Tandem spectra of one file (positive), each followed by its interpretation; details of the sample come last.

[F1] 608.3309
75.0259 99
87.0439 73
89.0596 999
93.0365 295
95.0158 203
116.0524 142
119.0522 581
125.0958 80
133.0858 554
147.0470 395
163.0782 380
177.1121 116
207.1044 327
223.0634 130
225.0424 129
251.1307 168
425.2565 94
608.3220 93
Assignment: By mass alone: 133.0858 C6H13O3+, 125.0958 C8H13O+, 89.0596 C4H9O2+, 87.0439 C4H7O2+. RT = 5.9 min

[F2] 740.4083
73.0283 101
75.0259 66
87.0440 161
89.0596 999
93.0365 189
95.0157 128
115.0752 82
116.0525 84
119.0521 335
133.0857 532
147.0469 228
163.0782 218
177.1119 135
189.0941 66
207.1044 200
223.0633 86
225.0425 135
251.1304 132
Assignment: By mass alone: 133.0857 C6H13O3+, 115.0752 C6H11O2+, 89.0596 C4H9O2+, 87.0440 C4H7O2+, 73.0283 C3H5O2+. RT = 5.9 min

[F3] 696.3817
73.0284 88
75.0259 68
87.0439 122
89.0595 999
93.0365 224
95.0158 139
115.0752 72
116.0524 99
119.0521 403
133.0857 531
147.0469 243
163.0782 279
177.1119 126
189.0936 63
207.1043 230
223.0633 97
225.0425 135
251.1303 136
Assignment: By mass alone: 133.0857 C6H13O3+, 115.0752 C6H11O2+, 89.0595 C4H9O2+, 87.0439 C4H7O2+, 73.0284 C3H5O2+. RT = 5.9 min

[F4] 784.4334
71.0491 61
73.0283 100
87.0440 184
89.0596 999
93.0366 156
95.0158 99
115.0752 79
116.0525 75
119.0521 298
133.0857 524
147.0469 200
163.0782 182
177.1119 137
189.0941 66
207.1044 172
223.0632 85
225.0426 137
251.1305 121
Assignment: By mass alone: 133.0857 C6H13O3+, 115.0752 C6H11O2+, 89.0596 C4H9O2+, 87.0440 C4H7O2+, 73.0283 C3H5O2+, 71.0491 C4H7O+. RT = 5.9 min

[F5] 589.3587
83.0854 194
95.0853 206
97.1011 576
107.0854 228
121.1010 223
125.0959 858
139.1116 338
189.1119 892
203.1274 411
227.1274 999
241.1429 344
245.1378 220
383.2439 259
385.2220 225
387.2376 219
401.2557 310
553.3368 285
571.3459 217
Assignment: Tentative composition C30H53O11+. RT = 5.9 min.
Assigned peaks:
- 83.0854 = C6H11+
- 95.0853 = C7H11+
- 97.1011 = C7H13+
- 107.0854 = C8H11+
- 121.1010 = C9H13+
- 125.0959 = C8H13O+
- 139.1116 = C9H15O+
- 189.1119 = C9H17O4+
- 203.1274 = C10H19O4+
- 227.1274 = C12H19O4+
- 241.1429 = C13H21O4+
- 245.1378 = C12H21O5+
- 385.2220 = C20H33O7+
- 387.2376 = C20H35O7+
- 553.3368 = C30H49O9+ loss of 2 H2O
- 571.3459 = C30H51O10+ loss of H2O

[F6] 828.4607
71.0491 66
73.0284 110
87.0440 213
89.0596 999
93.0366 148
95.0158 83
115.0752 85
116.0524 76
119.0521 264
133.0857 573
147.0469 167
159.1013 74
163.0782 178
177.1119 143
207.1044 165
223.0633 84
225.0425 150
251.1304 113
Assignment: By mass alone: 159.1013 C8H15O3+, 133.0857 C6H13O3+, 115.0752 C6H11O2+, 89.0596 C4H9O2+, 87.0440 C4H7O2+, 73.0284 C3H5O2+, 71.0491 C4H7O+. RT = 5.9 min

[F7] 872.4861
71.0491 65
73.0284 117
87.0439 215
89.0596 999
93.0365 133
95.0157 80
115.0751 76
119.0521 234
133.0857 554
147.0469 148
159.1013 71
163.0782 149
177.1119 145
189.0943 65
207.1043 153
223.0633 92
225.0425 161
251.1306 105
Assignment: By mass alone: 159.1013 C8H15O3+, 133.0857 C6H13O3+, 115.0751 C6H11O2+, 89.0596 C4H9O2+, 87.0439 C4H7O2+, 73.0284 C3H5O2+, 71.0491 C4H7O+. RT = 5.9 min

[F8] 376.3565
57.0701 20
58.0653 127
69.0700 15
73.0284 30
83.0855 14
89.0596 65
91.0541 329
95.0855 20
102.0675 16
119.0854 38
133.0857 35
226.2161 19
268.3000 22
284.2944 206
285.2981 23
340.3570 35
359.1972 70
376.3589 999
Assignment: Likely formula C25H46NO ([M]+, ion C25H46NO+). Likely class: Benzene and substituted derivatives. (p = 0.76). RT = 5.9 min.
Assigned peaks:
- 57.0701 = C4H9+
- 58.0653 = C3H8N+
- 69.0700 = C5H9+
- 83.0855 = C6H11+
- 91.0541 = C7H7+
- 95.0855 = C7H11+
- 119.0854 = C9H11+
- 226.2161 = C14H28NO+
- 268.3000 = C18H38N+
- 284.2944 = C18H38NO+ loss of C7H8
- 376.3589 = C25H46NO+ (precursor)
Ranked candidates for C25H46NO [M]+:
- C[N+](C)(CCCCCCCCCCCCCCCCO)Cc1ccccc1 (in silico): 13%
- benzyl-(2-hydroxyhexadecyl)-dimethylazanium, CCCCCCCCCCCCCCC(O)C[N+](C)(C)Cc1ccccc1: 7%
- something else: 80%

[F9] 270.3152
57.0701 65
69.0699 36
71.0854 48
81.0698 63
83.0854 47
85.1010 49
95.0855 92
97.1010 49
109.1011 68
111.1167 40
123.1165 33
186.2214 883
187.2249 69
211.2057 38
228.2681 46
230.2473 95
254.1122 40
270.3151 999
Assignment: Likely formula C18H40N ([M]+, ion C18H40N+). Likely class: Organonitrogen compounds. (p = 0.73). RT = 5.9 min.
Assigned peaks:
- 57.0701 = C4H9+
- 69.0699 = C5H9+
- 71.0854 = C5H11+
- 83.0854 = C6H11+
- 85.1010 = C6H13+
- 97.1010 = C7H13+
- 111.1167 = C8H15+
- 186.2214 = C12H28N+ loss of C6H12
- 228.2681 = C15H34N+ loss of C3H6
- 270.3151 = C18H40N+ (precursor)

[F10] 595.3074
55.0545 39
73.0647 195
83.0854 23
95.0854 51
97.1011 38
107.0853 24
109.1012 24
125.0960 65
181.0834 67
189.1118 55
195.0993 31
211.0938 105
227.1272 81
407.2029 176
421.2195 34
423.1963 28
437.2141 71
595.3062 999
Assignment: Tentative composition C29H48NaO11+. RT = 5.9 min.
Assigned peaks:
- 55.0545 = C4H7+
- 73.0647 = C4H9O+
- 83.0854 = C6H11+
- 95.0854 = C7H11+
- 97.1011 = C7H13+
- 107.0853 = C8H11+
- 109.1012 = C8H13+
- 125.0960 = C8H13O+
- 181.0834 = C8H14NaO3+
- 189.1118 = C9H17O4+
- 195.0993 = C9H16NaO3+
- 211.0938 = C9H16NaO4+
- 227.1272 = C12H19O4+
- 407.2029 = C20H32NaO7+
- 421.2195 = C21H34NaO7+
- 437.2141 = C21H34NaO8+
- 595.3062 = C29H48NaO11+ (precursor)

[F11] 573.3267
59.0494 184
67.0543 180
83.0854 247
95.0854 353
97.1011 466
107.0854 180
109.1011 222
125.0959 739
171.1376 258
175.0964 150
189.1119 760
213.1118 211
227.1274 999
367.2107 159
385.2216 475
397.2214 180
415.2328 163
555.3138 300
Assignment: Tentative composition C29H49O11+. This ion alone may not settle the call. (p = 0.66). RT = 5.9 min.
Assigned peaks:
- 59.0494 = C3H7O+
- 67.0543 = C5H7+
- 83.0854 = C6H11+
- 95.0854 = C7H11+
- 97.1011 = C7H13+
- 107.0854 = C8H11+
- 109.1011 = C8H13+
- 125.0959 = C8H13O+
- 171.1376 = C10H19O2+
- 175.0964 = C8H15O4+
- 189.1119 = C9H17O4+
- 213.1118 = C11H17O4+
- 227.1274 = C12H19O4+
- 367.2107 = C20H31O6+
- 385.2216 = C20H33O7+
- 397.2214 = C21H33O7+
- 415.2328 = C21H35O8+

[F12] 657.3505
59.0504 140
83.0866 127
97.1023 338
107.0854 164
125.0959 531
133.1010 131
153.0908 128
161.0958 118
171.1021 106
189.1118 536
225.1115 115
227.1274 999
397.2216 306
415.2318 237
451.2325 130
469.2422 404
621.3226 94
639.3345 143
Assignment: By mass alone: 153.0908 C9H13O2+, 133.1010 C10H13+, 125.0959 C8H13O+, 107.0854 C8H11+. Ranked ion formulas (unconfirmed): C32H54N2O10P+ 0.32. RT = 5.9 min

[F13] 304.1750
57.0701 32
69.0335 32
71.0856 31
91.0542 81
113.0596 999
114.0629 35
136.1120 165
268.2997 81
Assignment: Tentatively C=C(C)C(=O)OCCOCCOCCOC(=O)C(=C)C or a related isomer (C14H22O6, [M+NH4]+). Likely class: Carboxylic acids and derivatives. (p = 0.52). RT = 5.9 min.
Assigned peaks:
- 91.0542 = C7H7+
- 113.0596 = C6H9O2+
Ranked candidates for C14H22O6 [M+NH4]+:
- C=C(C)C(=O)OCCOCCOCCOC(=O)C(=C)C: 45%
- something else: 55%

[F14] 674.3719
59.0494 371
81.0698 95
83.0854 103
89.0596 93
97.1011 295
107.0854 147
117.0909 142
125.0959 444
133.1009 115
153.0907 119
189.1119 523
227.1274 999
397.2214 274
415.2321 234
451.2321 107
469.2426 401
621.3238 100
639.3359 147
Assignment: Tentative composition C33H56NO13+. This ion alone may not settle the call. (p = 0.69). RT = 6.0 min.
Assigned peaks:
- 59.0494 = C3H7O+
- 81.0698 = C6H9+
- 83.0854 = C6H11+
- 89.0596 = C4H9O2+
- 97.1011 = C7H13+
- 107.0854 = C8H11+
- 117.0909 = C6H13O2+
- 125.0959 = C8H13O+
- 133.1009 = C10H13+
- 153.0907 = C9H13O2+
- 189.1119 = C9H17O4+
- 227.1274 = C12H19O4+
- 397.2214 = C21H33O7+
- 415.2321 = C21H35O8+
- 451.2321 = C24H35O8+
- 469.2426 = C24H37O9+
- 639.3359 = C33H51O12+ loss of H2O + NH3

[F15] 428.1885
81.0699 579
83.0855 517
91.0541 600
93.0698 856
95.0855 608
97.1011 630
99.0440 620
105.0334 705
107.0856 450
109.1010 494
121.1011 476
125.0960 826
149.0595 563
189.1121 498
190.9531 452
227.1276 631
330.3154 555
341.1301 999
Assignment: By mass alone: 125.0960 C8H13O+, 121.1011 C9H13+, 109.1010 C8H13+, 107.0856 C8H11+, 99.0440 C5H7O2+, 97.1011 C7H13+, 95.0855 C7H11+, 93.0698 C7H9+, 91.0541 C7H7+, 83.0855 C6H11+, 81.0699 C6H9+. RT = 6.0 min

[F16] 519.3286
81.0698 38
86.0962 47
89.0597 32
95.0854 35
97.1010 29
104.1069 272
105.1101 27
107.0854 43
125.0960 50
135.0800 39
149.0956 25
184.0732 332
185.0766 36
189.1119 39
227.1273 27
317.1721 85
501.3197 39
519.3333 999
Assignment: By mass alone: 149.0956 C10H13O+, 135.0800 C9H11O+, 125.0960 C8H13O+, 107.0854 C8H11+, 104.1069 C5H14NO+, 97.1010 C7H13+, 95.0854 C7H11+, 89.0597 C4H9O2+, 86.0962 C5H12N+, 81.0698 C6H9+. RT = 6.0 min

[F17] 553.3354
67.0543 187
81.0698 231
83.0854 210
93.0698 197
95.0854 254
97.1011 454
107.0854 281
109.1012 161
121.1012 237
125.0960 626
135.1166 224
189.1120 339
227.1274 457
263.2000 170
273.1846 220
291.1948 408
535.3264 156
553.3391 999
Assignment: Ranked ion formulas (unconfirmed): C30H49O9+ 0.81. Under C30H49O9+: peaks explained: 535.3264 C30H47O8+, 291.1948 C18H27O3+, 273.1846 C18H25O2+, 263.2000 C17H27O2+, 227.1274 C12H19O4+, 189.1120 C9H17O4+, 135.1166 C10H15+, 125.0960 C8H13O+, 121.1012 C9H13+, 109.1012 C8H13+, 107.0854 C8H11+, 97.1011 C7H13+, 95.0854 C7H11+, 93.0698 C7H9+, 83.0854 C6H11+, 81.0698 C6H9+, 67.0543 C5H7+. RT = 6.0 min

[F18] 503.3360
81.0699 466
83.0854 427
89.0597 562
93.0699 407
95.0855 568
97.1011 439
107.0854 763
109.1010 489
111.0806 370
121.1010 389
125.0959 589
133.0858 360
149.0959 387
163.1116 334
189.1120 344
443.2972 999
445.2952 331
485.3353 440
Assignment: Composition C30H47O6+; not identified further. This scan alone may not settle the call. (p = 0.92). RT = 6.0 min.
Assigned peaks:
- 81.0699 = C6H9+
- 83.0854 = C6H11+
- 93.0699 = C7H9+
- 95.0855 = C7H11+
- 97.1011 = C7H13+
- 107.0854 = C8H11+
- 109.1010 = C8H13+
- 111.0806 = C7H11O+
- 121.1010 = C9H13+
- 125.0959 = C8H13O+
- 149.0959 = C10H13O+
- 163.1116 = C11H15O+
- 189.1120 = C9H17O4+
- 445.2952 = C27H41O5+ loss of C3H6O

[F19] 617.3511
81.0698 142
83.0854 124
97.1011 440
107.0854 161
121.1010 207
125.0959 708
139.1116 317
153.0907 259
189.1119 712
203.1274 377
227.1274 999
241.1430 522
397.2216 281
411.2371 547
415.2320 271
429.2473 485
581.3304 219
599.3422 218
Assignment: Tentative composition C31H53O12+. RT = 6.0 min.
Assigned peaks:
- 81.0698 = C6H9+
- 83.0854 = C6H11+
- 97.1011 = C7H13+
- 107.0854 = C8H11+
- 121.1010 = C9H13+
- 125.0959 = C8H13O+
- 139.1116 = C9H15O+
- 153.0907 = C9H13O2+
- 189.1119 = C9H17O4+
- 203.1274 = C10H19O4+
- 227.1274 = C12H19O4+
- 241.1430 = C13H21O4+
- 397.2216 = C21H33O7+
- 411.2371 = C22H35O7+
- 415.2320 = C21H35O8+
- 429.2473 = C22H37O8+
- 581.3304 = C31H49O10+ loss of 2 H2O
- 599.3422 = C31H51O11+ loss of H2O

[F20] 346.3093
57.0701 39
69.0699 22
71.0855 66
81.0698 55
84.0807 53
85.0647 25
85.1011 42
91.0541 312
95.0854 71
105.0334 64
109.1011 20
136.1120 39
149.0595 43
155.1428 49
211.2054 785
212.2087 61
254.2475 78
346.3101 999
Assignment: Likely formula C23H40NO ([M]+, ion C23H40NO+). (p = 0.76). RT = 6.0 min.
Assigned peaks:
- 57.0701 = C4H9+
- 71.0855 = C5H11+
- 81.0698 = C6H9+
- 84.0807 = C5H10N+
- 85.1011 = C6H13+
- 91.0541 = C7H7+
- 95.0854 = C7H11+
- 105.0334 = C7H5O+
- 136.1120 = C9H14N+
- 155.1428 = C10H19O+
- 211.2054 = C14H27O+
- 254.2475 = C16H32NO+ loss of C7H8
- 346.3101 = C23H40NO+ (precursor)
Ranked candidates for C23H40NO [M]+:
- CCCCCCCCCC(=O)CCCC[N+](C)(C)Cc1ccccc1 (in silico): 19%
- something else: 81%

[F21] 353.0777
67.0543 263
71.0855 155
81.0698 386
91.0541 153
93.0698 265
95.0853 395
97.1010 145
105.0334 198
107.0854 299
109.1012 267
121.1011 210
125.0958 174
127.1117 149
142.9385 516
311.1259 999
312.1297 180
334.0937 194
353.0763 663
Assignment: Likely formula C18H18O5 ([M+K]+, ion C18H18KO5+). This scan alone may not settle the call. (p = 0.72). RT = 6.0 min.
Assigned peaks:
- 67.0543 = C5H7+
- 71.0855 = C5H11+
- 81.0698 = C6H9+
- 91.0541 = C7H7+
- 93.0698 = C7H9+
- 95.0853 = C7H11+
- 97.1010 = C7H13+
- 105.0334 = C7H5O+
- 107.0854 = C8H11+
- 109.1012 = C8H13+
- 121.1011 = C9H13+
- 125.0958 = C8H13O+
- 353.0763 = C18H18KO5+ (precursor)

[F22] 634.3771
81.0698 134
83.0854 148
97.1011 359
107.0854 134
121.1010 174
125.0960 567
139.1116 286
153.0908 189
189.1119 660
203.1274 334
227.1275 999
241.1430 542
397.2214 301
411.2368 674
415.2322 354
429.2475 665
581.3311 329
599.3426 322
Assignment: Tentative composition C31H56NO12+. RT = 6.0 min.
Assigned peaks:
- 81.0698 = C6H9+
- 83.0854 = C6H11+
- 97.1011 = C7H13+
- 107.0854 = C8H11+
- 121.1010 = C9H13+
- 125.0960 = C8H13O+
- 139.1116 = C9H15O+
- 153.0908 = C9H13O2+
- 189.1119 = C9H17O4+
- 203.1274 = C10H19O4+
- 227.1275 = C12H19O4+
- 241.1430 = C13H21O4+
- 397.2214 = C21H33O7+
- 411.2368 = C22H35O7+
- 415.2322 = C21H35O8+
- 429.2475 = C22H37O8+
- 581.3311 = C31H49O10+ loss of 2 H2O + NH3
- 599.3426 = C31H51O11+ loss of H2O + NH3

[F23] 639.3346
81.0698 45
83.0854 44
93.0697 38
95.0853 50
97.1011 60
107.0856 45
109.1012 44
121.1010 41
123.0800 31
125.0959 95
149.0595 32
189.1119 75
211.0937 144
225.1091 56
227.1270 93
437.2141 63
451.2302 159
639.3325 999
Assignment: Tentative composition C31H52NaO12+. RT = 6.0 min.
Assigned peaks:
- 81.0698 = C6H9+
- 83.0854 = C6H11+
- 93.0697 = C7H9+
- 95.0853 = C7H11+
- 97.1011 = C7H13+
- 107.0856 = C8H11+
- 109.1012 = C8H13+
- 121.1010 = C9H13+
- 123.0800 = C8H11O+
- 125.0959 = C8H13O+
- 149.0595 = C9H9O2+
- 189.1119 = C9H17O4+
- 211.0937 = C9H16NaO4+
- 225.1091 = C10H18NaO4+
- 227.1270 = C12H19O4+
- 437.2141 = C21H34NaO8+
- 451.2302 = C22H36NaO8+
- 639.3325 = C31H52NaO12+ (precursor)

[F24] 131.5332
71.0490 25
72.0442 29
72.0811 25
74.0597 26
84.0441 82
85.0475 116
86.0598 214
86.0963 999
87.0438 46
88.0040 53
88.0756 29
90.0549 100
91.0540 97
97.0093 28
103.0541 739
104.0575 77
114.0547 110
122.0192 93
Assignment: Not annotated. RT = 6.0 min

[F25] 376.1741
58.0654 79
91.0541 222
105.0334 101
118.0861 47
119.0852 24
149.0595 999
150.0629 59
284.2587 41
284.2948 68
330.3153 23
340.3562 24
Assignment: [M+NH4]+ of C20H22O6, probably Triethylene glycol dibenzoate, O=C(OCCOCCOCCOC(=O)c1ccccc1)c1ccccc1. Likely class: Benzene and substituted derivatives. (p = 0.81). RT = 6.0 min.
Assigned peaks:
- 91.0541 = C7H7+
- 105.0334 = C7H5O+ benzoyl
- 149.0595 = C9H9O2+ (*CCOC(=O)c1ccccc1)
Ranked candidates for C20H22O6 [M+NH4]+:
- Triethylene glycol dibenzoate, O=C(OCCOCCOCCOC(=O)c1ccccc1)c1ccccc1: 81%
- something else: 19%

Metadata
Source given for the study: built environment
MS platform: Q Exactive
Study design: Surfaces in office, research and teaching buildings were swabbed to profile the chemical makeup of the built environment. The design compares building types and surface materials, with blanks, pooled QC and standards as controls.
Material: cloth surface swab
Setting: research building
Surface location: freezer_room_floor
Extract: 50% ethanol
Method: C18 positive ESI Q Exactive Plus
Study: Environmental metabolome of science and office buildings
